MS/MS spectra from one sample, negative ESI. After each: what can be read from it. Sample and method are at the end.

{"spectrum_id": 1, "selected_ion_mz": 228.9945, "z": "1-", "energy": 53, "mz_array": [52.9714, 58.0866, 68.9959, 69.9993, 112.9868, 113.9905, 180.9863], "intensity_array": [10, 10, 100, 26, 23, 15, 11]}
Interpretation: The ion is C4H3F6O4-. Likely class: Organooxygen compounds. A better scan would help confirm this. (p = 0.96). RT = 16.9 min.
Peak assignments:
  68.9959 CF3-

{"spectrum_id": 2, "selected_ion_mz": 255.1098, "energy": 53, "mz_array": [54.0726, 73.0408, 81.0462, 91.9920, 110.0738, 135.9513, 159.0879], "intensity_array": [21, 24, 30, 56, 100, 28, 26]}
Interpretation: [M-H]- of C10H16N4O4; probably Thr-His, CC(O)C(N)C(=O)NC(Cc1cnc[nH]1)C(=O)O or a near isomer. Likely class: Carboxylic acids and derivatives. A better scan would help confirm this. (p = 0.71). RT = 17.1 min.
Peak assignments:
  73.0408 C2H5N2O-
  81.0462 C4H5N2-
  159.0879 C5H11N4O2- (C5H4O2 lost)
Chance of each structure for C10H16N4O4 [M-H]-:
  71% Thr-His, CC(O)C(N)C(=O)NC(Cc1cnc[nH]1)C(=O)O
  29% none of these

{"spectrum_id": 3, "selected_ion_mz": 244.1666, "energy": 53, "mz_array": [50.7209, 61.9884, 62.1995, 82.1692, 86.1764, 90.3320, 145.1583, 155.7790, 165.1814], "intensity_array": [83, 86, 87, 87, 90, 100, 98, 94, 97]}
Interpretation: Ion formula probably C11H22N3O3-. Much of the strong signal is not assigned to this ion. RT = 17.0 min

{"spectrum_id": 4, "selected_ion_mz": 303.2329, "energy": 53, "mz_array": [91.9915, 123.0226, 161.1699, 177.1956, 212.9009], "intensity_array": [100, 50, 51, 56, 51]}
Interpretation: Ion formula probably C20H31O2-. Much of the strong signal is not assigned to this ion. RT = 17.0 min

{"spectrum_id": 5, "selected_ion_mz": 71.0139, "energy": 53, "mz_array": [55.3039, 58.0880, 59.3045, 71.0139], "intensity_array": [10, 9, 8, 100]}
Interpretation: The ion is C3H3O2-. A better scan would help confirm this. RT = 16.8 min

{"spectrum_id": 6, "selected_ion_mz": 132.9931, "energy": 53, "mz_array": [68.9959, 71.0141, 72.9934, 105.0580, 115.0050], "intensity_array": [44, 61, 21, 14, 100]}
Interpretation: Fragments with one fitting formula: 71.0141 C3H3O2-. The spectrum may be mixed. RT = 16.8 min

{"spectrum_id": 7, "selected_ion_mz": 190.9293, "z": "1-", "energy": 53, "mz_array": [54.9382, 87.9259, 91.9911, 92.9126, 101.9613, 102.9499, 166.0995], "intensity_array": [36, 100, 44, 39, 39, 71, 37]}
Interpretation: Likely inorganic or metal-containing ion. (p = 0.65). RT = 16.8 min

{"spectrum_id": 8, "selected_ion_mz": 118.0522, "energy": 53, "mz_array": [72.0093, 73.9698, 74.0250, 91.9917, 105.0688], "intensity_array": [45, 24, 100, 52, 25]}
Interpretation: Precursor loses C2H6O to 72.0093. Fragments with one fitting formula: 74.0250 C2H4NO2-, 72.0093 C2H2NO2-. Possible markers: 74.0250 (glycinate). RT = 16.7 min

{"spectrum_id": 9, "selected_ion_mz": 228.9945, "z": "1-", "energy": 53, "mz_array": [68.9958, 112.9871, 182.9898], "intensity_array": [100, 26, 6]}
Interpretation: Ion formula probably C4H3F6O4-. (p = 0.84). RT = 17.0 min.
Peak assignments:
  68.9958 CF3-

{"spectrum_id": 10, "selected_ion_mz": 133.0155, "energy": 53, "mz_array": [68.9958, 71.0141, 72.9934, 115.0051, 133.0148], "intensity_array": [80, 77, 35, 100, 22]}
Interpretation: Ion formula probably C5HN4O-. A better scan would help confirm this. RT = 17.2 min

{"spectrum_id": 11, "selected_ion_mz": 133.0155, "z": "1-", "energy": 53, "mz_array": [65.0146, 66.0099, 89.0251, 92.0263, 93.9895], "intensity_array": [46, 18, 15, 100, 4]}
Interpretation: Ion formula probably C5HN4O-. Much of the strong signal is not assigned to this ion. RT = 16.7 min

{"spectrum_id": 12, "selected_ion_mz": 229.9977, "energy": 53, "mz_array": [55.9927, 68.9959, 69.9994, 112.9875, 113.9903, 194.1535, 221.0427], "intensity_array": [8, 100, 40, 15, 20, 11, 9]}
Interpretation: Ion formula probably C4H3F6O4-. The selected precursor is its M+1 isotope peak. (p = 0.80). RT = 17.3 min

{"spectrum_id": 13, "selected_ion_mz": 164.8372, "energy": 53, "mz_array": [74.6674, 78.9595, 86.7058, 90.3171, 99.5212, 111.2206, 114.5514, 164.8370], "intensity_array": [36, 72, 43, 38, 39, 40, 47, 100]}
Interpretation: Likely inorganic or metal-containing ion. A better scan would help confirm this. (p = 0.78) The spectrum may be mixed. RT = 17.2 min

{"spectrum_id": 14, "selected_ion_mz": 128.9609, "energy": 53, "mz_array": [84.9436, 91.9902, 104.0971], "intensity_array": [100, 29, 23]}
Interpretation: Likely inorganic or metal-containing ion. A better scan would help confirm this. (p = 0.78) The spectrum may be mixed. RT = 16.9 min

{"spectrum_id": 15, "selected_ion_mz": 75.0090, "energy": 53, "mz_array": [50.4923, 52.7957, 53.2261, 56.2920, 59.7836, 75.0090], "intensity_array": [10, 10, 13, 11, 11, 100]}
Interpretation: The ion is C2H3O3-. May be an in-source fragment. RT = 17.1 min

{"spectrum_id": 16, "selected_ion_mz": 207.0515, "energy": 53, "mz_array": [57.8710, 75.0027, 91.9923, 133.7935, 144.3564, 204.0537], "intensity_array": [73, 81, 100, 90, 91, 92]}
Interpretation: Ion formula probably C7H11O7-. A better scan would help confirm this. Much of the strong signal is not assigned to this ion. RT = 17.1 min

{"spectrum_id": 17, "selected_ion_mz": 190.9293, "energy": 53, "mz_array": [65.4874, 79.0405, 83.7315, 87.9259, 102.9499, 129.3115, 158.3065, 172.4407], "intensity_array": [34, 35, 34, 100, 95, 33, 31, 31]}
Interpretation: Likely inorganic or metal-containing ion. A better scan would help confirm this. (p = 0.78). RT = 17.2 min

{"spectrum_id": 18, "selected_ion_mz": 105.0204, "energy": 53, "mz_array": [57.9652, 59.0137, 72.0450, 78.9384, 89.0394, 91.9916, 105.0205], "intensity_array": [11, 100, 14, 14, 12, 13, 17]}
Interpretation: Fragments with one fitting formula: 59.0137 C2H3O2-. RT = 17.0 min

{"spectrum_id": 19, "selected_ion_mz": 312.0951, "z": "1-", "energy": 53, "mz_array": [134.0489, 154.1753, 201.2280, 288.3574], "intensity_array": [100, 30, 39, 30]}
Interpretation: [M+HCOO]- of C10H13N5O4; a weak lead is Adenosine, Nc1ncnc2c1ncn2C1OC(CO)C(O)C1O or something close to it. (p = 0.52). RT = 17.0 min.
Peak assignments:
  134.0489 C7H6N2O-•
Chance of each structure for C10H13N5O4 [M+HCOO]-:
  41% Adenosine, Nc1ncnc2c1ncn2C1OC(CO)C(O)C1O
  59% none of these

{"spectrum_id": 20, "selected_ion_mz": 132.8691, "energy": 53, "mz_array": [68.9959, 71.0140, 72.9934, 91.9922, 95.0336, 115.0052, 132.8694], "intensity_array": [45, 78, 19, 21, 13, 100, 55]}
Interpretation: Unknown. The spectrum may be mixed. RT = 16.8 min

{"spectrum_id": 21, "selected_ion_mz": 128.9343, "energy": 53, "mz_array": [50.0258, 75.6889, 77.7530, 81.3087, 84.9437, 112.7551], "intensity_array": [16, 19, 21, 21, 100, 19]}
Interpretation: Likely inorganic or metal-containing ion. A better scan would help confirm this. (p = 0.78) The spectrum may be mixed. RT = 17.2 min

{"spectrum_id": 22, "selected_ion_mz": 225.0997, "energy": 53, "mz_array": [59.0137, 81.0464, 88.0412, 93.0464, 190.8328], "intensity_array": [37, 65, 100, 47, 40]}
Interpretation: Ion formula probably C9H13N4O3-. A better scan would help confirm this. (p = 0.71) The spectrum may be mixed. RT = 16.7 min.
Peak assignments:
  59.0137 C2H3O2-
  81.0464 C4H5N2-
  88.0412 C3H6NO2-
  93.0464 C5H5N2-

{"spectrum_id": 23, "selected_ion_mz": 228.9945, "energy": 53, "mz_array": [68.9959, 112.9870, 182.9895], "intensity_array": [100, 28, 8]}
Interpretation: Ion formula probably C4H3F6O4-. (p = 0.84). RT = 17.3 min.
Peak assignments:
  68.9959 CF3-
  182.9895 C3HF6O2- (CH2O2 lost)

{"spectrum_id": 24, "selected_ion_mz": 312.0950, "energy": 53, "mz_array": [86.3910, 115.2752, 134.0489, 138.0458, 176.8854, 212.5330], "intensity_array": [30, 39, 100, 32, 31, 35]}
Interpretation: [M+HCOO]- of C10H13N5O4; a weak lead is Adenosine, Nc1ncnc2c1ncn2C1OC(CO)C(O)C1O or something close to it. Much of the strong signal is not assigned to this ion. RT = 17.3 min

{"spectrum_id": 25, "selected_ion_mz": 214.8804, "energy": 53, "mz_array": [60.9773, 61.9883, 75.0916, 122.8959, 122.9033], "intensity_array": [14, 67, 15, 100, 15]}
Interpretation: Likely inorganic or metal-containing ion. A better scan would help confirm this. (p = 0.78). RT = 17.1 min

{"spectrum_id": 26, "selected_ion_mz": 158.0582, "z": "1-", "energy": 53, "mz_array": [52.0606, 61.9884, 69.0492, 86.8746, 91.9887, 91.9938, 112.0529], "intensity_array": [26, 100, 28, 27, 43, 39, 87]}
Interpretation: Ion formula probably C3H13NO4P-. A better scan would help confirm this. RT = 16.6 min

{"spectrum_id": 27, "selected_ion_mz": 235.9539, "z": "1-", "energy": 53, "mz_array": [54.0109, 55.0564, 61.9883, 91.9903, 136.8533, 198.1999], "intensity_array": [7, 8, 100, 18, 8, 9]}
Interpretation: Candidate ion formulas, none certain: C5H3ClN3O4S- 0.13. RT = 17.3 min

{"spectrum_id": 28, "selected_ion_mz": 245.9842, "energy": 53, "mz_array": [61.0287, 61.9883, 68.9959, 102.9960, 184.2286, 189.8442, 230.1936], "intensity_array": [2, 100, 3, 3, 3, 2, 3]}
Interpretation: Candidate ion formulas, none certain: C4H9NO7PS- 0.66. RT = 17.3 min

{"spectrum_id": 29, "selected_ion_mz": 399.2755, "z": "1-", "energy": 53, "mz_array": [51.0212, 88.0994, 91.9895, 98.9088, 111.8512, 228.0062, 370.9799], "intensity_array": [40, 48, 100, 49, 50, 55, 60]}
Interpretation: Ion formula probably C22H39O6-. A better scan would help confirm this. Much of the strong signal is not assigned to this ion. RT = 17.1 min

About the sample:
MS platform: Thermo Q Exactive Orbitrap
Sample metadata: run type: pooled QC; treatment group: Quality Control; chromatography: HILIC; Merck SeQuant ZIC-HILIC (150 x 2.1 mm, 5 µm); material: Duodenum; sample source: Quality Control
Project: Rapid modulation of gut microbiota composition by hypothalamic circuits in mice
